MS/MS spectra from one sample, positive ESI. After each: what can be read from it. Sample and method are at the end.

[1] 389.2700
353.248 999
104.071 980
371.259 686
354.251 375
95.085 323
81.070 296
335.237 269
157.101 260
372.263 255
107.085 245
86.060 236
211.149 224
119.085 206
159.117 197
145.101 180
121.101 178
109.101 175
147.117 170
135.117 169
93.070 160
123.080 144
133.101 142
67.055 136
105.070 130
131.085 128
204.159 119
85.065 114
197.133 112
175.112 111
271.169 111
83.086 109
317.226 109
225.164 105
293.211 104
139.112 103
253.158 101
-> Ion formula probably C24H37O4+. Likely class: Steroids and steroid derivatives. (p = 0.76). RT 3.3 min.
Assigned peaks: 67.055 C5H7+ | 81.070 C6H9+ | 83.086 C6H11+ | 85.065 C5H9O+ | 93.070 C7H9+ | 95.085 C7H11+ | 105.070 C8H9+ | 107.085 C8H11+ | 109.101 C8H13+ | 119.085 C9H11+ | 123.080 C8H11O+ | 131.085 C10H11+ | 133.101 C10H13+ | 135.117 C10H15+ | 139.112 C9H15O+ | 145.101 C11H13+ | 147.117 C11H15+ | 157.101 C12H13+ | 159.117 C12H15+ | 175.112 C12H15O+ | 197.133 C15H17+ (loss of C9H20O4) | 211.149 C16H19+ (loss of C8H18O4) | 225.164 C17H21+ (loss of C7H16O4) | 271.169 C18H23O2+ (loss of C6H14O2) | 293.211 C18H29O3+ (loss of C6H8O) | 317.226 C24H29+ (loss of H8O4) | 335.237 C24H31O+ (loss of 3 H2O) | 353.248 C24H33O2+ (loss of 2 H2O) | 371.259 C24H35O3+ (loss of H2O)

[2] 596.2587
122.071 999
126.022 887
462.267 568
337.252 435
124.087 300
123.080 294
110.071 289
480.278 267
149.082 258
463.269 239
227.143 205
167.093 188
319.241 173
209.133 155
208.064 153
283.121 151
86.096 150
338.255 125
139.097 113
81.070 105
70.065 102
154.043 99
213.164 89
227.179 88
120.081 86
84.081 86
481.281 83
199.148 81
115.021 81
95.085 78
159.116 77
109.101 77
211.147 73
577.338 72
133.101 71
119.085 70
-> Ion formula C26H46NO10S2+; adduct and structure open. Likely class: Steroids and steroid derivatives. (p = 0.96). RT 3.4 min.
Assigned peaks: 70.065 C4H8N+ | 81.070 C6H9+ | 84.081 C5H10N+ | 86.096 C5H12N+ | 95.085 C7H11+ | 109.101 C8H13+ | 115.021 C5H7OS+ | 119.085 C9H11+ | 120.081 C8H10N+ | 123.080 C8H11O+ | 126.022 C2H8NO3S+ | 133.101 C10H13+ | 149.082 C9H11NO+• | 159.116 C12H15+ | 167.093 C9H13NO2+• | 199.148 C15H19+ | 208.064 C7H14NO4S+ | 209.133 C16H17+ | 211.147 C16H19+ | 213.164 C16H21+ | 227.143 C16H19O+ | 227.179 C17H23+ | 283.121 C11H23O6S+ | 319.241 C24H31+ | 337.252 C24H33O+ | 462.267 C22H40NO9+ (loss of C4H6OS2)

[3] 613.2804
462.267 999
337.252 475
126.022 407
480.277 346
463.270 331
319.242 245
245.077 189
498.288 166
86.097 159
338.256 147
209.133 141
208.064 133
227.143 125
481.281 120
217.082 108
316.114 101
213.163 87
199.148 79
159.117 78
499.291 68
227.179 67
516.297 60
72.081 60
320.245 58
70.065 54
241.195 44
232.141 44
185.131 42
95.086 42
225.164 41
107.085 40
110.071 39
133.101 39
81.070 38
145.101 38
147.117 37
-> Tentatively 3-Sulfocholyltaurine, CC(CCC(=O)NCCS(=O)(=O)O)C1CCC2C3C(O)CC4CC(OS(=O)(=O)O)CCC4(C)C3CC(O)C12C or a related isomer (C26H45NO10S2, [M+NH4]+). Likely class: Steroids and steroid derivatives. (p = 0.52). RT 3.4 min.
Assigned peaks: 70.065 C4H8N+ | 72.081 C4H10N+ | 86.097 C5H12N+ | 95.086 C7H11+ | 107.085 C8H11+ | 126.022 C2H8NO3S+ | 159.117 C12H15+ | 185.131 C14H17+ | 199.148 C15H19+ | 208.064 C7H14NO4S+ | 213.163 C16H21+ | 225.164 C17H21+ | 227.143 C16H19O+ | 227.179 C17H23+ | 241.195 C18H25+ | 480.277 C22H42NO10+ (loss of C4H7NS2) | 516.297 C26H46NO7S+ (loss of H3NO3S)
Candidates for C26H45NO10S2 [M+NH4]+, with the chance of each: 28% 3-Sulfocholyltaurine, CC(CCC(=O)NCCS(=O)(=O)O)C1CCC2C3C(O)CC4CC(OS(=O)(=O)O)CCC4(C)C3CC(O)C12C | 14% CC(CCC(=O)NCCS(=O)(=O)O)C1CCC2C3C(OS(=O)(=O)O)CC4CC(O)CCC4(C)C3CC(O)C12C | 3% CC(CCC(=O)NCCS(=O)(=O)O)C1CCC2C3C(O)CC4CC(O)CCC4(C)C3CC(OS(=O)(=O)O)C12C (in silico) | 55% not listed

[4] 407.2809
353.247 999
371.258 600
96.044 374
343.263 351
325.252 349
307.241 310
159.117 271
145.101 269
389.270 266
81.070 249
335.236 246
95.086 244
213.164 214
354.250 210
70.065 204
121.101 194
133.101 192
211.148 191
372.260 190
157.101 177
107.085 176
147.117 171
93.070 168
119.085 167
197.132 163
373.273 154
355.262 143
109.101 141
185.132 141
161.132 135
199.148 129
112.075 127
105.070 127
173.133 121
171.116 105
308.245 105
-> Mass differences fit H2O to 389.270, 2 H2O to 371.258, 3 H2O to 353.247, CH2O2 + H2O to 343.263. By mass alone: 173.133 C13H17+, 161.132 C12H17+, 159.117 C12H15+, 157.101 C12H13+, 147.117 C11H15+, 145.101 C11H13+, 133.101 C10H13+, 119.085 C9H11+, 109.101 C8H13+, 107.085 C8H11+, 105.070 C8H9+, 95.086 C7H11+, 93.070 C7H9+, 81.070 C6H9+, 70.065 C4H8N+. Possible markers: 70.065 (proline immonium). Formula: undetermined. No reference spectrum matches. RT 3.4 min.

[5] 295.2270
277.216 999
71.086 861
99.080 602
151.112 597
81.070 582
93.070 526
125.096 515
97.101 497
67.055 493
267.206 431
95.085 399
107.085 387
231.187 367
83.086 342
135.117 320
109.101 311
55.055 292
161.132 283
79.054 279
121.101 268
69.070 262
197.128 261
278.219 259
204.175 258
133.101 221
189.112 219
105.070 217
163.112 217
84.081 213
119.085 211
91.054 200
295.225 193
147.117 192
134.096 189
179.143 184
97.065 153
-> Mass differences fit H2O to 277.216. By mass alone: 161.132 C12H17+, 147.117 C11H15+, 135.117 C10H15+, 133.101 C10H13+, 119.085 C9H11+, 109.101 C8H13+, 107.085 C8H11+, 105.070 C8H9+, 97.101 C7H13+, 95.085 C7H11+, 93.070 C7H9+, 91.054 C7H7+, 84.081 C5H10N+, 83.086 C6H11+, 81.070 C6H9+, 79.054 C6H7+, 71.086 C5H11+, 69.070 C5H9+, 67.055 C5H7+, 55.055 C4H7+. Possible markers: 91.054 (benzyl or tropylium), 84.081 (lysine or pipecolate immonium). Formula: undetermined. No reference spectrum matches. RT 3.4 min.

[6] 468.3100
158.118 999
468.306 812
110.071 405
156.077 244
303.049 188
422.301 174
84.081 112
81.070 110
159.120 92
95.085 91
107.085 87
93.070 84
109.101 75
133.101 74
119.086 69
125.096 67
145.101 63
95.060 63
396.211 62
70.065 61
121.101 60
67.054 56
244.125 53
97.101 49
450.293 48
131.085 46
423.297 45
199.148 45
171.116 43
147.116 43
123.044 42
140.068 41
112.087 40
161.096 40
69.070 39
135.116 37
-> By mass alone: 145.101 C11H13+, 133.101 C10H13+, 119.086 C9H11+, 109.101 C8H13+, 107.085 C8H11+, 95.085 C7H11+, 95.060 C5H7N2+, 93.070 C7H9+, 84.081 C5H10N+, 81.070 C6H9+, 70.065 C4H8N+, 67.054 C5H7+. Formula: undetermined. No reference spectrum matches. RT 3.5 min.

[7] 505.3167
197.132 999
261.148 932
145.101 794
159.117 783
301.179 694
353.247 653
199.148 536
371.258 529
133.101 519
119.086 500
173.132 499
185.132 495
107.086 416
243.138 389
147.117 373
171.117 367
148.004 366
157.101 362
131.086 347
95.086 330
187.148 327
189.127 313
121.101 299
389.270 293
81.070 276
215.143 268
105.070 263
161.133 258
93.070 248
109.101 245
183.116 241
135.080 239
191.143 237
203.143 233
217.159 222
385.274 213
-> Ion C29H45O7+, likely [M+H]+ of C29H44O7; structure open. (p = 0.71). RT 3.5 min.
Assigned peaks: 81.070 C6H9+ | 93.070 C7H9+ | 95.086 C7H11+ | 105.070 C8H9+ | 107.086 C8H11+ | 109.101 C8H13+ | 119.086 C9H11+ | 131.086 C10H11+ | 133.101 C10H13+ | 135.080 C9H11O+ | 145.101 C11H13+ | 147.117 C11H15+ | 157.101 C12H13+ | 159.117 C12H15+ | 161.133 C12H17+ | 171.117 C13H15+ | 173.132 C13H17+ | 183.116 C14H15+ | 185.132 C14H17+ | 187.148 C14H19+ | 189.127 C13H17O+ | 191.143 C13H19O+ | 197.132 C15H17+ | 199.148 C15H19+ | 203.143 C14H19O+ | 215.143 C15H19O+ | 217.159 C15H21O+ | 243.138 C16H19O2+ | 261.148 C16H21O3+ | 301.179 C19H25O3+ | 353.247 C24H33O2+ (loss of C5H12O5) | 371.258 C24H35O3+ (loss of C5H10O4) | 385.274 C25H37O3+ (loss of C4H8O4) | 389.270 C24H37O4+ (loss of C5H8O3)
Candidates for C29H44O7 [M+H]+, with the chance of each: 5% COC(=O)CCC(C)C1CCC2C3C(OC(C)=O)CC4CC(OC(C)=O)CCC4(C)C3CC(=O)C12C | 4% COC(=O)CCC(C)C1CCC2C3C(OC(C)=O)CC4C(OC(C)=O)C(=O)CCC4(C)C3CCC12C | 4% COC(=O)CCC(C)C1CCC2C3CCC4CC(OC(C)=O)CCC4(C)C3C(=O)C(OC(C)=O)C12C | 87% not listed

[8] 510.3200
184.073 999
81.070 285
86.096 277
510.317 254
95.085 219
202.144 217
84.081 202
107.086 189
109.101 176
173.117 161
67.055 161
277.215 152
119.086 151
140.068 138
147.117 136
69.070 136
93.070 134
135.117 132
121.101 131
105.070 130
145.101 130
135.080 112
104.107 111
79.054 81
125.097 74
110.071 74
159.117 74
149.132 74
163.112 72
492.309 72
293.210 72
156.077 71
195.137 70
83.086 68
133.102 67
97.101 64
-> A weak lead: LPC 16:1;O, C24H48NO8P, [M+H]+. This scan alone may not settle the call. (p = 0.78). RT 3.6 min.
Assigned peaks: 67.055 C5H7+ | 69.070 C5H9+ | 79.054 C6H7+ | 81.070 C6H9+ | 83.086 C6H11+ | 84.081 C5H10N+ | 86.096 C5H12N+ | 93.070 C7H9+ | 95.085 C7H11+ | 97.101 C7H13+ | 104.107 C5H14NO+ | 105.070 C8H9+ | 107.086 C8H11+ | 109.101 C8H13+ | 119.086 C9H11+ | 125.097 C8H13O+ | 133.102 C10H13+ | 135.080 C9H11O+ | 135.117 C10H15+ | 145.101 C11H13+ | 147.117 C11H15+ | 149.132 C11H17+ | 159.117 C12H15+ | 163.112 C11H15O+ | 173.117 C9H17O3+ | 184.073 C5H15NO4P+ | 195.137 C12H19O2+ | 202.144 C10H20NO3+ | 277.215 C18H29O2+ | 492.309 C24H47NO7P+ (loss of H2O) | 510.317 C24H49NO8P+ precursor

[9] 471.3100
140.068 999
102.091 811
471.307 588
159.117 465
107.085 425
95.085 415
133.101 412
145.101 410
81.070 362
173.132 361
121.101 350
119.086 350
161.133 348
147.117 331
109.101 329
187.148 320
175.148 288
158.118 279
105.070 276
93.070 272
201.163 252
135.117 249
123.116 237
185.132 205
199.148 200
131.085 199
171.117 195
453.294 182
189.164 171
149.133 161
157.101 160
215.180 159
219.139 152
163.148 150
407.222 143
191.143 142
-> Ion formula C29H43O5+; adduct and structure open. (p = 0.91). RT 3.8 min.
Assigned peaks: 81.070 C6H9+ | 93.070 C7H9+ | 95.085 C7H11+ | 105.070 C8H9+ | 107.085 C8H11+ | 109.101 C8H13+ | 119.086 C9H11+ | 123.116 C9H15+ | 131.085 C10H11+ | 133.101 C10H13+ | 135.117 C10H15+ | 145.101 C11H13+ | 147.117 C11H15+ | 149.133 C11H17+ | 157.101 C12H13+ | 159.117 C12H15+ | 161.133 C12H17+ | 163.148 C12H19+ | 171.117 C13H15+ | 173.132 C13H17+ | 175.148 C13H19+ | 185.132 C14H17+ | 187.148 C14H19+ | 189.164 C14H21+ | 191.143 C13H19O+ | 199.148 C15H19+ | 201.163 C15H21+ | 215.180 C16H23+ | 219.139 C14H19O2+ | 471.307 C29H43O5+ precursor

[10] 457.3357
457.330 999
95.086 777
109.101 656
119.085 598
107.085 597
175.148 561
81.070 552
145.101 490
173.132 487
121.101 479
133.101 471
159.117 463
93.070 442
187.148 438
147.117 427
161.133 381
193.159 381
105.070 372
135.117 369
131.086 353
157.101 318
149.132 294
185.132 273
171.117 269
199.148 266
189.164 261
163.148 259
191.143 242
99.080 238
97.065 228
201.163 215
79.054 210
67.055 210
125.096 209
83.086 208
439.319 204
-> By mass alone: 173.132 C13H17+, 171.117 C13H15+, 163.148 C12H19+, 161.133 C12H17+, 159.117 C12H15+, 157.101 C12H13+, 149.132 C11H17+, 147.117 C11H15+, 145.101 C11H13+, 135.117 C10H15+, 133.101 C10H13+, 131.086 C10H11+, 119.085 C9H11+, 109.101 C8H13+, 107.085 C8H11+, 105.070 C8H9+, 95.086 C7H11+, 93.070 C7H9+, 83.086 C6H11+, 81.070 C6H9+, 79.054 C6H7+, 67.055 C5H7+. Formula: undetermined. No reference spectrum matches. RT 3.9 min.

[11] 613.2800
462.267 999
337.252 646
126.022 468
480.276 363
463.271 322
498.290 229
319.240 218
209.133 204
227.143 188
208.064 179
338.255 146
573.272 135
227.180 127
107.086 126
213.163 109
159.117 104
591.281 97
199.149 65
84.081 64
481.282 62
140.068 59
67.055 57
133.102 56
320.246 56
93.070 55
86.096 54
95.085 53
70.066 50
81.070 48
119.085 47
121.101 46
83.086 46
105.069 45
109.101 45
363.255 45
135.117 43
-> Tentatively 3-Sulfocholyltaurine, CC(CCC(=O)NCCS(=O)(=O)O)C1CCC2C3C(O)CC4CC(OS(=O)(=O)O)CCC4(C)C3CC(O)C12C or a related isomer (C26H45NO10S2, [M+NH4]+). Likely class: Steroids and steroid derivatives. (p = 0.52). RT 3.9 min.
Assigned peaks: 67.055 C5H7+ | 70.066 C4H8N+ | 81.070 C6H9+ | 83.086 C6H11+ | 84.081 C5H10N+ | 86.096 C5H12N+ | 93.070 C7H9+ | 95.085 C7H11+ | 105.069 C8H9+ | 107.086 C8H11+ | 109.101 C8H13+ | 119.085 C9H11+ | 126.022 C2H8NO3S+ | 133.102 C10H13+ | 135.117 C10H15+ | 159.117 C12H15+ | 199.149 C15H19+ | 208.064 C7H14NO4S+ | 213.163 C16H21+ | 227.143 C16H19O+ | 227.180 C17H23+ | 498.290 C23H48NO6S2+ (loss of C3HNO4) | 573.272 C25H49O10S2+ (loss of CN2)
Candidates for C26H45NO10S2 [M+NH4]+, with the chance of each: 28% 3-Sulfocholyltaurine, CC(CCC(=O)NCCS(=O)(=O)O)C1CCC2C3C(O)CC4CC(OS(=O)(=O)O)CCC4(C)C3CC(O)C12C | 14% CC(CCC(=O)NCCS(=O)(=O)O)C1CCC2C3C(OS(=O)(=O)O)CC4CC(O)CCC4(C)C3CC(O)C12C | 3% CC(CCC(=O)NCCS(=O)(=O)O)C1CCC2C3C(O)CC4CC(O)CCC4(C)C3CC(OS(=O)(=O)O)C12C (in silico) | 55% not listed

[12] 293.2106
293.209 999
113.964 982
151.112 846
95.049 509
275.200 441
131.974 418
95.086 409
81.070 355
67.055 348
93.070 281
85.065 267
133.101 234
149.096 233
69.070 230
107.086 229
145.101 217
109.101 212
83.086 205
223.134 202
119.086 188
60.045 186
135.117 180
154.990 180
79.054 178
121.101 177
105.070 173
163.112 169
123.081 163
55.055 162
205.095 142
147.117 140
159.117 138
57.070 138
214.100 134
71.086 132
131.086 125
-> Ion formula C18H29O3+; adduct and structure open. (p = 1.00). RT 4.0 min.
Assigned peaks: 55.055 C4H7+ | 57.070 C4H9+ | 67.055 C5H7+ | 69.070 C5H9+ | 71.086 C5H11+ | 79.054 C6H7+ | 81.070 C6H9+ | 83.086 C6H11+ | 85.065 C5H9O+ | 93.070 C7H9+ | 95.049 C6H7O+ (loss of C12H22O2) | 95.086 C7H11+ (loss of C11H18O3) | 105.070 C8H9+ (loss of C10H20O3) | 107.086 C8H11+ (loss of C10H18O3) | 109.101 C8H13+ (loss of C10H16O3) | 119.086 C9H11+ (loss of C9H18O3) | 123.081 C8H11O+ (loss of C10H18O2) | 131.086 C10H11+ (loss of C8H18O3) | 133.101 C10H13+ (loss of C8H16O3) | 135.117 C10H15+ (loss of C8H14O3) | 145.101 C11H13+ (loss of C7H16O3) | 147.117 C11H15+ (loss of C7H14O3) | 149.096 C10H13O+ (loss of C8H16O2) | 151.112 C10H15O+ (loss of C8H14O2) | 159.117 C12H15+ (loss of C6H14O3) | 163.112 C11H15O+ (loss of C7H14O2) | 223.134 C13H19O3+ (loss of C5H10) | 275.200 C18H27O2+ (loss of H2O) | 293.209 C18H29O3+ precursor

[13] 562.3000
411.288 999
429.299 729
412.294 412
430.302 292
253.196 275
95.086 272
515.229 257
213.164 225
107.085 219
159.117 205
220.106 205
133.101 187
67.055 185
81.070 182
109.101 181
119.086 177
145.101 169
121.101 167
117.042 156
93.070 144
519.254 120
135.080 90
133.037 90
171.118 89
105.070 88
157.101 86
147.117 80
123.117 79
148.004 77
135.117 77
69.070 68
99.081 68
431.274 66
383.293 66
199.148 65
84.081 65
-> By mass alone: 171.118 C13H15+, 159.117 C12H15+, 157.101 C12H13+, 147.117 C11H15+, 145.101 C11H13+, 135.117 C10H15+, 133.101 C10H13+, 123.117 C9H15+, 119.086 C9H11+, 109.101 C8H13+, 107.085 C8H11+, 105.070 C8H9+, 95.086 C7H11+, 93.070 C7H9+, 84.081 C5H10N+, 81.070 C6H9+, 69.070 C5H9+, 67.055 C5H7+. Formula: undetermined. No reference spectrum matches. RT 4.1 min.

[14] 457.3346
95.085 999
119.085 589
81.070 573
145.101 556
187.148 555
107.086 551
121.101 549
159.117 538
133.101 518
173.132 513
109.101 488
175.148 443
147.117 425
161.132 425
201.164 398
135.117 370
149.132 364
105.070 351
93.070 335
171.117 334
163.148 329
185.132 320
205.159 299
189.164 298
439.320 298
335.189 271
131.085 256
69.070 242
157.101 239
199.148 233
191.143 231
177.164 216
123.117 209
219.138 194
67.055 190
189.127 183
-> By mass alone: 173.132 C13H17+, 171.117 C13H15+, 163.148 C12H19+, 161.132 C12H17+, 159.117 C12H15+, 157.101 C12H13+, 149.132 C11H17+, 147.117 C11H15+, 145.101 C11H13+, 135.117 C10H15+, 133.101 C10H13+, 131.085 C10H11+, 123.117 C9H15+, 119.085 C9H11+, 109.101 C8H13+, 107.086 C8H11+, 105.070 C8H9+, 95.085 C7H11+, 93.070 C7H9+, 81.070 C6H9+, 69.070 C5H9+, 67.055 C5H7+. Tentative formulas, best first: C26H49O4S+ (100% of fragment height). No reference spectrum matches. RT 4.2 min.

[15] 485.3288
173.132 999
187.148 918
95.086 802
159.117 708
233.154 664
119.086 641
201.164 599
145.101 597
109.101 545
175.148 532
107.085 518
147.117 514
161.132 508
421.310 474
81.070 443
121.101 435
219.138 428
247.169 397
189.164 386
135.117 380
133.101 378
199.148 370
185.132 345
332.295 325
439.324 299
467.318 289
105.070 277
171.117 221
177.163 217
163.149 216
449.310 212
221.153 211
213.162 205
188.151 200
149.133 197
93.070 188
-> Ion C30H45O5+, likely [M+H]+ of C30H44O5; structure open. (p = 0.85). RT 4.3 min.
Assigned peaks: 81.070 C6H9+ | 93.070 C7H9+ | 95.086 C7H11+ | 105.070 C8H9+ | 107.085 C8H11+ | 109.101 C8H13+ | 119.086 C9H11+ | 133.101 C10H13+ | 135.117 C10H15+ | 145.101 C11H13+ | 147.117 C11H15+ | 149.133 C11H17+ | 159.117 C12H15+ | 161.132 C12H17+ | 163.149 C12H19+ | 171.117 C13H15+ | 173.132 C13H17+ | 175.148 C13H19+ | 177.163 C13H21+ | 185.132 C14H17+ | 187.148 C14H19+ | 189.164 C14H21+ | 199.148 C15H19+ | 201.164 C15H21+ | 213.162 C16H21+ | 219.138 C14H19O2+ | 221.153 C14H21O2+ | 233.154 C15H21O2+ | 247.169 C16H23O2+ | 421.310 C29H41O2+ (loss of CH2O2 + H2O) | 467.318 C30H43O4+ (loss of H2O)

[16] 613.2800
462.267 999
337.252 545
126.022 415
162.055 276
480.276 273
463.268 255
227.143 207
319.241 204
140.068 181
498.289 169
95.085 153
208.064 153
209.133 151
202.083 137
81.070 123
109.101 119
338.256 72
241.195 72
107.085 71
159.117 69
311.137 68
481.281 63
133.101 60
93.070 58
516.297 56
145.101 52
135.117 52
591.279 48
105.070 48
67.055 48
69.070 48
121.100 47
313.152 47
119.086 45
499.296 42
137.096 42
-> Tentatively 3-Sulfocholyltaurine, CC(CCC(=O)NCCS(=O)(=O)O)C1CCC2C3C(O)CC4CC(OS(=O)(=O)O)CCC4(C)C3CC(O)C12C or a related isomer (C26H45NO10S2, [M+NH4]+). Likely class: Steroids and steroid derivatives. (p = 0.52). RT 4.3 min.
Assigned peaks: 67.055 C5H7+ | 69.070 C5H9+ | 81.070 C6H9+ | 93.070 C7H9+ | 95.085 C7H11+ | 105.070 C8H9+ | 107.085 C8H11+ | 109.101 C8H13+ | 119.086 C9H11+ | 126.022 C2H8NO3S+ | 133.101 C10H13+ | 135.117 C10H15+ | 137.096 C9H13O+ | 145.101 C11H13+ | 159.117 C12H15+ | 162.055 C9H8NO2+ | 208.064 C7H14NO4S+ | 227.143 C16H19O+ | 241.195 C18H25+ | 462.267 C22H40NO9+ (loss of C4H9NOS2) | 498.289 C23H48NO6S2+ (loss of C3HNO4) | 499.296 C23H47O9S+ (loss of C3H2N2OS) | 516.297 C26H46NO7S+ (loss of H3NO3S)
Candidates for C26H45NO10S2 [M+NH4]+, with the chance of each: 27% 3-Sulfocholyltaurine, CC(CCC(=O)NCCS(=O)(=O)O)C1CCC2C3C(O)CC4CC(OS(=O)(=O)O)CCC4(C)C3CC(O)C12C | 14% CC(CCC(=O)NCCS(=O)(=O)O)C1CCC2C3C(OS(=O)(=O)O)CC4CC(O)CCC4(C)C3CC(O)C12C | 3% CC(CCC(=O)NCCS(=O)(=O)O)C1CCC2C3C(O)CC4CC(O)CCC4(C)C3CC(OS(=O)(=O)O)C12C (in silico) | 56% not listed

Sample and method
Organism or sample type: Mus musculus
Mass spectrometer: Q Exactive
Study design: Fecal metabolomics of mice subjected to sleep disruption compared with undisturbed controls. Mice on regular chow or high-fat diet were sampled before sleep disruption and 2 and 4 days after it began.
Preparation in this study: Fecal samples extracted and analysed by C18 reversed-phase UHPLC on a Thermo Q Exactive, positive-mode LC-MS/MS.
Time: before sleep disruption
Material: feces
Treatment: control (no sleep disruption)
Medium: regular chow diet
Latitude and longitude as deposited: 42.06 N, 87.67 W
Method: C18 RP UHPLC, Q Exactive, positive mode
Strain: C57BL/6N
Dataset: ONR MouseStudy
